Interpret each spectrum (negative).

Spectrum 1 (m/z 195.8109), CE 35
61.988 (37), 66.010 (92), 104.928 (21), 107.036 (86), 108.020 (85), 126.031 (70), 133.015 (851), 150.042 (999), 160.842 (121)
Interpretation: Reads as inorganic or metal-containing ion. This scan alone may not settle the call. Estimated probability 0.78. RT = 1.2 min

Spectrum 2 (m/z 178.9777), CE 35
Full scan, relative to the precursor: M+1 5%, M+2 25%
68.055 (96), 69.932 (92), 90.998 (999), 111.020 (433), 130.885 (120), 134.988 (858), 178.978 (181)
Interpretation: Mass differences fit CO2 to 134.988. Formula: undetermined. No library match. RT = 1.2 min

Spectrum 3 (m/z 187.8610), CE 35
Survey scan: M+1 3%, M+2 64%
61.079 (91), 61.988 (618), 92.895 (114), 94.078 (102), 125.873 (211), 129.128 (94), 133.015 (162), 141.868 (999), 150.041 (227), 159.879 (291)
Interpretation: Reads as inorganic or metal-containing ion. This scan alone may not settle the call. Estimated probability 0.78. RT = 1.2 min

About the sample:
Source: Vibrio cholerae
Instrument: Thermo Fusion Orbitrap
This injection: material: bacterial cells; strain: N16961 background; method: rp neg; factor: mutanat; sample source: Bacterial origin
Title: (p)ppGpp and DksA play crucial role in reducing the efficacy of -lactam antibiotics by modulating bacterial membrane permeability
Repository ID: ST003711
